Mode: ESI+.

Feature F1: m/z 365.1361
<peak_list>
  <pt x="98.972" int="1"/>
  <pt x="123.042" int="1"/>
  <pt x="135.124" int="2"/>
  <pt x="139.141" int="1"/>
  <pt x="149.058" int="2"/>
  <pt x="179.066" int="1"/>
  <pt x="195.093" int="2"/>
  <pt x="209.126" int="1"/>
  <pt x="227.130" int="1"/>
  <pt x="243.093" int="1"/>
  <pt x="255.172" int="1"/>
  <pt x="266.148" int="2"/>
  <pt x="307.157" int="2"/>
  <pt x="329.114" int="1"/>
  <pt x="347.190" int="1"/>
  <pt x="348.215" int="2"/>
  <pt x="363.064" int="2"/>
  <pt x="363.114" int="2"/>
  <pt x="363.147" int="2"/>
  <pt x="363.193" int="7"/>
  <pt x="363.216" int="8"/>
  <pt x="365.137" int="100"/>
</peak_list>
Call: Composition C20H22NaO5+; not identified further. Another ion of the same compound would help confirm this. Eluted at 3.8 min.

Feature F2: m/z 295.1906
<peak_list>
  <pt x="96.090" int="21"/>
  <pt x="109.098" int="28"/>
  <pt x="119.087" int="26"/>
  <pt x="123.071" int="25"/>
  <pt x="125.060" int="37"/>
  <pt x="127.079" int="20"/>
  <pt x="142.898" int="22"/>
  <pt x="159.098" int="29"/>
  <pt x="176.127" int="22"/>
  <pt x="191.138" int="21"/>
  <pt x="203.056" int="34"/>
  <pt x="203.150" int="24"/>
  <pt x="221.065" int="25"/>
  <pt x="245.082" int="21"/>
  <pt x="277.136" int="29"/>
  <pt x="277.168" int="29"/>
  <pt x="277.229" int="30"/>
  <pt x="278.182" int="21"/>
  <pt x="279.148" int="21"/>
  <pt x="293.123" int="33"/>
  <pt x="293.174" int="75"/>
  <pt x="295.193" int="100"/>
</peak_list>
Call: Best ion formula, uncertain: C17H27O4+. This scan alone may not settle the call. Much of the strong signal is not assigned to this ion. Eluted at 3.9 min.

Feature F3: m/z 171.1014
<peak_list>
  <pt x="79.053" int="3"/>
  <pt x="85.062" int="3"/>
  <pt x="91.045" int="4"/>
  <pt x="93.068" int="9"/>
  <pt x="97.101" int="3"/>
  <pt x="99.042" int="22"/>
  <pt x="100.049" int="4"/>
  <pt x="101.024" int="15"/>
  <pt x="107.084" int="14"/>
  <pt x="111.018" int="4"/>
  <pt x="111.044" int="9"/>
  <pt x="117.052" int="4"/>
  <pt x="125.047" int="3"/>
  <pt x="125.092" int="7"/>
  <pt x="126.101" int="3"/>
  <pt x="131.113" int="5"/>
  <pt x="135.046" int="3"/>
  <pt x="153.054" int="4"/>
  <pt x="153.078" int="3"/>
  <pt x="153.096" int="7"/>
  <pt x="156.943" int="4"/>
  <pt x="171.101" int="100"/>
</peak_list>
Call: Ion C9H15O3+, likely [M+H]+ of C9H14O3; structure open. Eluted at 4.0 min.
Assigned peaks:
- 171.101: C9H15O3+ precursor
- 111.044: C6H7O2+ (C3H8O lost)
- 107.084: C8H11+ (CH2O2 + H2O lost)
- 101.024: C4H5O3+ (C5H10 lost)
- 99.042: C5H7O2+ (C4H8O lost)
- 97.101: C7H13+ (C2H2O3 lost)
- 93.068: C7H9+ (C2H6O3 lost)
- 79.053: C6H7+ (C3H8O3 lost)

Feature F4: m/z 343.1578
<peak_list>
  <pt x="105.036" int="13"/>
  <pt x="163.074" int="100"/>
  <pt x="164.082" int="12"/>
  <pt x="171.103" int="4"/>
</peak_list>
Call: Formula candidates: C18H23N4OS+ (score 0.22, explains 76%). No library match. Eluted at 4.0 min.

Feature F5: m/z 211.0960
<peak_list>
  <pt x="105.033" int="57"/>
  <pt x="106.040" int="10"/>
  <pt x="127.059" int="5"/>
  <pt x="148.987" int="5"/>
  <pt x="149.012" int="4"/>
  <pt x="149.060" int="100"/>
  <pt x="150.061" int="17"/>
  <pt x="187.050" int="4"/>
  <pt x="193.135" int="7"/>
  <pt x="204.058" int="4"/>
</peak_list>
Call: Likely 2-(2-Hydroxyethoxy)ethyl benzoate, O=C(OCCOCCO)c1ccccc1 (C11H14O4, [M+H]+). Class: Benzene and substituted derivatives. This scan alone may not settle the call. Eluted at 3.8 min.
Structure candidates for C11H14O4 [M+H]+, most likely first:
- 0.76 2-(2-Hydroxyethoxy)ethyl benzoate, O=C(OCCOCCO)c1ccccc1
- 0.24 something else
Assigned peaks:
- 149.060: C9H9O2+ (*CCOC(=O)c1ccccc1)
- 105.033: C7H5O+ benzoyl

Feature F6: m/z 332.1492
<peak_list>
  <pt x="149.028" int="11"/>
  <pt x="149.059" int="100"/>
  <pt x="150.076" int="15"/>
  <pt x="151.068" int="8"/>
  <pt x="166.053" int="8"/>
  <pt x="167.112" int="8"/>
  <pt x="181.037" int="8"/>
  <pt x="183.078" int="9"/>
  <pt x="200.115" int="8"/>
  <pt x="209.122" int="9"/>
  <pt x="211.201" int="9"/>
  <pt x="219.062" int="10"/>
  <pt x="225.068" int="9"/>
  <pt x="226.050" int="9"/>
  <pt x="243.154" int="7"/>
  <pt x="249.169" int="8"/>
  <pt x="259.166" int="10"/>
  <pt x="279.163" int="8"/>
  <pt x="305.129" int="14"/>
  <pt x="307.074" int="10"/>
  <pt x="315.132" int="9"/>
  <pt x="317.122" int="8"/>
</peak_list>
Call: Best ion formula, uncertain: C18H22NO5+. Eluted at 3.9 min.
Assigned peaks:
- 150.076: C5H12NO4+
- 149.059: C9H9O2+

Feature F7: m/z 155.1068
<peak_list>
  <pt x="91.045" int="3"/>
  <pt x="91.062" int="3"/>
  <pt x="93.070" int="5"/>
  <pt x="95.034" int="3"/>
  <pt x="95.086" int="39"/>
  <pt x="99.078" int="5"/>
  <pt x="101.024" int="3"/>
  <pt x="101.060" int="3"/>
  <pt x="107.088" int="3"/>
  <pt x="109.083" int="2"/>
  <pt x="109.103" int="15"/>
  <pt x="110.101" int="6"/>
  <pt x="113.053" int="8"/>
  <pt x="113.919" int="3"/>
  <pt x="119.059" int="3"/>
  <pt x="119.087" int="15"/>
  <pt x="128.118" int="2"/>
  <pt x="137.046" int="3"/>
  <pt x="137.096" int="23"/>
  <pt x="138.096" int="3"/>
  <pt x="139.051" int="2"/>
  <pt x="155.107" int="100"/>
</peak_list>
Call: Composition C9H15O2+; not identified further. This scan alone may not settle the call. Eluted at 3.7 min.
Structure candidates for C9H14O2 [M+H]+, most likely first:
- 0.12 Godecke, O=C1CC2(CCCCC2)CO1
- 0.10 Octahydrocoumarin, trans-(-)-, O=C1CCC2CCCCC2O1
- 0.05 5-(1-methylcyclobutyl)oxolan-2-one, CC1(C2CCC(=O)O2)CCC1
- 0.73 something else
Assigned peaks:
- 155.107: C9H15O2+ precursor
- 137.096: C9H13O+ (H2O lost)
- 119.087: C9H11+ (2 H2O lost)
- 101.060: C5H9O2+ (C4H6 lost)
- 95.086: C7H11+ (C2H4O2 lost)
- 93.070: C7H9+ (C2H6O2 lost)

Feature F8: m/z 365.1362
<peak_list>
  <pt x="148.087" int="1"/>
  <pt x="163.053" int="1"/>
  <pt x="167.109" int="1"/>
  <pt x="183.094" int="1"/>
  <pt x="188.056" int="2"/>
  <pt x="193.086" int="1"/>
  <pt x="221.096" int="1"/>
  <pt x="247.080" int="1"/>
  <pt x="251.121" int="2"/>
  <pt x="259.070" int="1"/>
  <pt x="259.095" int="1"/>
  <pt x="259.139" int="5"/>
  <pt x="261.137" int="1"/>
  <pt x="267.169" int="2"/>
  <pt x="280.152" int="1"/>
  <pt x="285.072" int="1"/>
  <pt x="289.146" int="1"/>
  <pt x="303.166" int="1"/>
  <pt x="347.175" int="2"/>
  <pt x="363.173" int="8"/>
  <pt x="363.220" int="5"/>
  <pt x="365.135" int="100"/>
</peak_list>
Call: Best ion formula, uncertain: C20H22NaO5+. Another ion of the same compound would help confirm this. Eluted at 3.9 min.

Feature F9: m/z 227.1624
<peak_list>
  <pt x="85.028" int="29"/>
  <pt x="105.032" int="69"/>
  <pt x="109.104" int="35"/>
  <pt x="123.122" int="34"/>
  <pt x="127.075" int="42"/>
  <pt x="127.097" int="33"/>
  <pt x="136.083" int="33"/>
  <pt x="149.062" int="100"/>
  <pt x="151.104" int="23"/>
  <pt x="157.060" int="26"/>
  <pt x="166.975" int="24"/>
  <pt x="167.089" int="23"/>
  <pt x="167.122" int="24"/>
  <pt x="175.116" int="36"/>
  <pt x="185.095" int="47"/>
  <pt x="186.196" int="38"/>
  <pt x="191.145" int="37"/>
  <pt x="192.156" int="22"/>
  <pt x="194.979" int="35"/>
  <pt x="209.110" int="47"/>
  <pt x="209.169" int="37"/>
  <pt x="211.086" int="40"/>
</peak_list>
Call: Best ion formula, uncertain: C13H23O3+. This scan alone may not settle the call. Much of the strong signal is not assigned to this ion. Eluted at 3.8 min.

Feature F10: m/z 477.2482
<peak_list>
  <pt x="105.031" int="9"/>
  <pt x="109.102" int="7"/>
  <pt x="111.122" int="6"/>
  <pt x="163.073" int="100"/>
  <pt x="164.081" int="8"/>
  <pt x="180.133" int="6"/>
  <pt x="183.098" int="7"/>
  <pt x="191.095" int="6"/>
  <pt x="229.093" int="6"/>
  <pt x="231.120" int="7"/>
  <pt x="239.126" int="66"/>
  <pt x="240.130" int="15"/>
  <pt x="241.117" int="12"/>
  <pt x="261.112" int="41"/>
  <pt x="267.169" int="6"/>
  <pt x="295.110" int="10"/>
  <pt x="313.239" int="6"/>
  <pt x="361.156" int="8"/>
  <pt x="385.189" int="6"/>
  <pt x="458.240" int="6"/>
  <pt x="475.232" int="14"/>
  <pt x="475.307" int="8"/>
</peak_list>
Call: Composition C26H37O8+; not identified further. Another ion of the same compound would help confirm this. Much of the strong signal is not assigned to this ion. Eluted at 4.1 min.

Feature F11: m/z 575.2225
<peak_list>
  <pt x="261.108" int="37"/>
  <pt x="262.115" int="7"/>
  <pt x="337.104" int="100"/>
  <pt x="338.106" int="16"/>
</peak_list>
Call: Best ion formula, uncertain: C31H36NaO9+. Eluted at 4.0 min.
Assigned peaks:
- 261.108: C13H18NaO4+

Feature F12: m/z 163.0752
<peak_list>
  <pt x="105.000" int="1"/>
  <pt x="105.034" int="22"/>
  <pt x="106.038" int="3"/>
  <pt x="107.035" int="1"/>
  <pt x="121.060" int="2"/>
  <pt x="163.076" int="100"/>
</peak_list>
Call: Ion C10H11O2+, likely [M+H]+ of C10H10O2; structure open. Eluted at 4.0 min.
Structure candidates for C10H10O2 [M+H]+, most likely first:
- 0.07 Allyl benzoate, C=CCOC(=O)c1ccccc1
- 0.07 Benzoylacetone, CC(=O)CC(=O)c1ccccc1
- 0.07 1-(7-methoxycyclohepta-1,3,4,6-tetraen-1-yl)ethanone, COC1=CC=C=CC=C1C(C)=O
- 0.04 1-hexa-1,3,5-triynoxybutan-2-ol, C#CC#CC#COCC(O)CC
- 0.75 something else
Assigned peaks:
- 163.076: C10H11O2+ precursor
- 105.034: C7H5O+ (C3H6O lost)

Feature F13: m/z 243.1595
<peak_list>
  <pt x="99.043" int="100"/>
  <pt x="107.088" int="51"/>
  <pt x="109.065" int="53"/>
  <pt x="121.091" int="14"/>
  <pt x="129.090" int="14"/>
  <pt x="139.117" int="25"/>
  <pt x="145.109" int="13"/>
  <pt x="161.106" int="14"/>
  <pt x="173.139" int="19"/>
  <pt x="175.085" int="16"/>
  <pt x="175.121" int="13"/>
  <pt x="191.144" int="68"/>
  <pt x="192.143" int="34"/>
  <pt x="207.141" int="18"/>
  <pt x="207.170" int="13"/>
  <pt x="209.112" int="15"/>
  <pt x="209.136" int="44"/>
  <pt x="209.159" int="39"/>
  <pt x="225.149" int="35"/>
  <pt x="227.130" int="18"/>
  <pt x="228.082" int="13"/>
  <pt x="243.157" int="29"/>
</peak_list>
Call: Best ion formula, uncertain: C13H23O4+. This scan alone may not settle the call. Much of the strong signal is not assigned to this ion. Eluted at 3.7 min.

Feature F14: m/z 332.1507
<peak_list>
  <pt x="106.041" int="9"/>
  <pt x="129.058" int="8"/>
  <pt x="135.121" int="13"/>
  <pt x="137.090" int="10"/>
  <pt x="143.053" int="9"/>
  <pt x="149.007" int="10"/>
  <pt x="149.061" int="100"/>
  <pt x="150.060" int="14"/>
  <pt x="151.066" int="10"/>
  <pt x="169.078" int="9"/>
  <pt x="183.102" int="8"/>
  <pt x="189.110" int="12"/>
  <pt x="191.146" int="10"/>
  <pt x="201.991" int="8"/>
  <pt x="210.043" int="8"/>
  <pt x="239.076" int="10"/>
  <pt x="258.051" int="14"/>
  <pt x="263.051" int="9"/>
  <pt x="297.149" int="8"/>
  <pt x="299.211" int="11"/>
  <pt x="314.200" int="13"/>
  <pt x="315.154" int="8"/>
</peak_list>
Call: Ion C18H22NO5+, likely [M+NH4]+ of C18H18O5; structure open. This scan alone may not settle the call. Eluted at 3.7 min.
Structure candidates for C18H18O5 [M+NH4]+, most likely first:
- 0.32 Diethylene glycol dibenzoate, O=C(OCCOCCOC(=O)c1ccccc1)c1ccccc1
- 0.68 something else
Assigned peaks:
- 183.102: C10H15O3+
- 149.061: C9H9O2+

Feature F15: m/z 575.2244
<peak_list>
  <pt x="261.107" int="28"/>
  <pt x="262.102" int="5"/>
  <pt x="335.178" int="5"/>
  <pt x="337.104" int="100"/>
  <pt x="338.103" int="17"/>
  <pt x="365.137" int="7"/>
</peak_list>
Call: Best ion formula, uncertain: C31H36NaO9+. Eluted at 3.9 min.
Assigned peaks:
- 261.107: C13H18NaO4+

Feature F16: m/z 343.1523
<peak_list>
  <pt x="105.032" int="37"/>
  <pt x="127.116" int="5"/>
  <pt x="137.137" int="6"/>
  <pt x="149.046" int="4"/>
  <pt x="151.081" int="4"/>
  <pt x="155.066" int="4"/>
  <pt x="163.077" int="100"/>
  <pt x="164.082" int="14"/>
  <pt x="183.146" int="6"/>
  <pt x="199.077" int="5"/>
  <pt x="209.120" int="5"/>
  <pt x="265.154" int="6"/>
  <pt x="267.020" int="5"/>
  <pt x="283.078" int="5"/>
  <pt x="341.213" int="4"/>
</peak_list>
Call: Tentatively Di(propylene glycol) dibenzoate, CC(COCC(C)OC(=O)c1ccccc1)OC(=O)c1ccccc1 (C20H22O5, [M+H]+). This scan alone may not settle the call. Eluted at 4.0 min.
Structure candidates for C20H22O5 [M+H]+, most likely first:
- 0.56 Di(propylene glycol) dibenzoate, CC(COCC(C)OC(=O)c1ccccc1)OC(=O)c1ccccc1
- 0.04 2-(2-benzoyloxypropoxy)propyl benzoate, CC(COC(=O)c1ccccc1)OCC(C)OC(=O)c1ccccc1
- 0.40 something else
Assigned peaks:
- 199.077: C13H11O2+
- 163.077: C10H11O2+
- 149.046: C5H9O5+

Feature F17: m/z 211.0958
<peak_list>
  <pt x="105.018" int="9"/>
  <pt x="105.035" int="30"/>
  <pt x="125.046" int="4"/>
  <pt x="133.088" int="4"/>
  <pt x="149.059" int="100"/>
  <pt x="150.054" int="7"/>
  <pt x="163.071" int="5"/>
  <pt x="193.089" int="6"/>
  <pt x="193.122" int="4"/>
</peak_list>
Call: Likely 2-(2-Hydroxyethoxy)ethyl benzoate, O=C(OCCOCCO)c1ccccc1 (C11H14O4, [M+H]+). Class: Benzene and substituted derivatives. This scan alone may not settle the call. Eluted at 3.8 min.
Structure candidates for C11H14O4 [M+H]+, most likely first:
- 0.76 2-(2-Hydroxyethoxy)ethyl benzoate, O=C(OCCOCCO)c1ccccc1
- 0.24 something else
Assigned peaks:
- 149.059: C9H9O2+ (*CCOC(=O)c1ccccc1)
- 105.035: C7H5O+ benzoyl
- 105.018: C3H5O4+

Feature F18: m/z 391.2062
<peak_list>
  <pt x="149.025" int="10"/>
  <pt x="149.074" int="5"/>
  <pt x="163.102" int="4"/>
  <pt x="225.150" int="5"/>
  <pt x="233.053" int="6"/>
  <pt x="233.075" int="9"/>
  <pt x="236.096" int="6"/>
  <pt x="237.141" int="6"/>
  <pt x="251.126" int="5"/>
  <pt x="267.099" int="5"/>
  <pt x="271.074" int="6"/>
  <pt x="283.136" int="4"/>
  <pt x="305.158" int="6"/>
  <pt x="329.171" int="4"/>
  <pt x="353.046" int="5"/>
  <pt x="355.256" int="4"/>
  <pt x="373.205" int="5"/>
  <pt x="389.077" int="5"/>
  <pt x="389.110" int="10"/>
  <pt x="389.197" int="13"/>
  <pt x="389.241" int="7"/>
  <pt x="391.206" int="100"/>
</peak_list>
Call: Best ion formula, uncertain: C20H32NaO6+. Eluted at 3.8 min.

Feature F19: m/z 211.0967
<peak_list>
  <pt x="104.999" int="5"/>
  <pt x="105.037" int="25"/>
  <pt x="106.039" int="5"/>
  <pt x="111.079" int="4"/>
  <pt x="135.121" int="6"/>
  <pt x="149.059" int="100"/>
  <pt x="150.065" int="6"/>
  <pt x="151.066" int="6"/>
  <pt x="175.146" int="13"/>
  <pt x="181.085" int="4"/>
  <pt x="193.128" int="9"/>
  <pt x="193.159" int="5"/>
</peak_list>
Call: Likely 2-(2-Hydroxyethoxy)ethyl benzoate, O=C(OCCOCCO)c1ccccc1 (C11H14O4, [M+H]+). Class: Benzene and substituted derivatives. This scan alone may not settle the call. Eluted at 3.9 min.
Structure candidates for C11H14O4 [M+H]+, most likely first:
- 0.70 2-(2-Hydroxyethoxy)ethyl benzoate, O=C(OCCOCCO)c1ccccc1
- 0.30 something else
Assigned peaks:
- 181.085: C10H13O3+ (CH2O lost)
- 149.059: C9H9O2+ (*CCOC(=O)c1ccccc1)
- 111.079: C7H11O+

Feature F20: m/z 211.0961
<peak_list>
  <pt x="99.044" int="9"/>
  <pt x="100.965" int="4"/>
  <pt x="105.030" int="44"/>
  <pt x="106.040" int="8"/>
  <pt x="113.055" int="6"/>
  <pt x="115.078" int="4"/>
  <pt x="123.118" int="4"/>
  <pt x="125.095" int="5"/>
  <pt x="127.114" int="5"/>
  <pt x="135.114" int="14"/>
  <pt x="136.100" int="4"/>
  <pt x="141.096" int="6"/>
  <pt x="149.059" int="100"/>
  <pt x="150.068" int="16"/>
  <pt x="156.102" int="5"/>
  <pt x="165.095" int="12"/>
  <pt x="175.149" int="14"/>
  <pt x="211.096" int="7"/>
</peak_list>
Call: Ion C11H15O4+, likely [M+H]+ of C11H14O4; structure open. Eluted at 3.9 min.
Structure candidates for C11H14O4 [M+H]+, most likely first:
- 0.12 2-(2-Hydroxyethoxy)ethyl benzoate, O=C(OCCOCCO)c1ccccc1
- 0.88 something else
Assigned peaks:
- 211.096: C11H15O4+ precursor
- 149.059: C9H9O2+ (C2H6O2 lost)
- 125.095: C8H13O+ (C3H2O3 lost)
- 123.118: C9H15+ (C2O4 lost)
- 99.044: C5H7O2+

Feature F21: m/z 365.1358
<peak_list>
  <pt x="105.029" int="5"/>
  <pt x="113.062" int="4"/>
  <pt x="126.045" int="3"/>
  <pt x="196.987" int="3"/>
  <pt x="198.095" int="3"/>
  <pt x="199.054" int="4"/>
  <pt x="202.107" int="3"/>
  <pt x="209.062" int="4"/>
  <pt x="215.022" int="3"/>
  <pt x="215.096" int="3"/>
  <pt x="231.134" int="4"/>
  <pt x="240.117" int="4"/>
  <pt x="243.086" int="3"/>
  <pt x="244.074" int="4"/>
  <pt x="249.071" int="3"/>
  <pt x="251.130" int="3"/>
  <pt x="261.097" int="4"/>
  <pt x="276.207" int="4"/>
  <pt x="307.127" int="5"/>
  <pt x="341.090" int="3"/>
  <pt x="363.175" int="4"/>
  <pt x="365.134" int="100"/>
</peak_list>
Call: Composition C20H22NaO5+; not identified further. Another ion of the same compound would help confirm this. Eluted at 4.0 min.

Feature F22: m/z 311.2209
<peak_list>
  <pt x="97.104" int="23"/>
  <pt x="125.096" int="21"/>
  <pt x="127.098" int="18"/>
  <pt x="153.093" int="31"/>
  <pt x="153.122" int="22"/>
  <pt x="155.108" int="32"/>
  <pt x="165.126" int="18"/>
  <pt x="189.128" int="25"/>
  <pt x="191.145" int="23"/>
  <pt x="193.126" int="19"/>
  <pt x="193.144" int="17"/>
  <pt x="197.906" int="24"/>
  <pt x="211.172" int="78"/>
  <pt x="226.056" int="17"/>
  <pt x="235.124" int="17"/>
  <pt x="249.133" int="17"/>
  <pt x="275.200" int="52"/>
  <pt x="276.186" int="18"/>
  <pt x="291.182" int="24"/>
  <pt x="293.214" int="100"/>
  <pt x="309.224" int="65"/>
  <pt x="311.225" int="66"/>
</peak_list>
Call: Best ion formula, uncertain: C18H31O4+. Much of the strong signal is not assigned to this ion. Eluted at 3.7 min.

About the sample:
Organism: Homo sapiens
MS platform: maXis
Sample metadata: material: skin swab; extract: 80% methanol; treatment: decomposition of donor body outdoors; method: reverse phase C18, positive ESI, maXis II; clinical group: deceased
Study: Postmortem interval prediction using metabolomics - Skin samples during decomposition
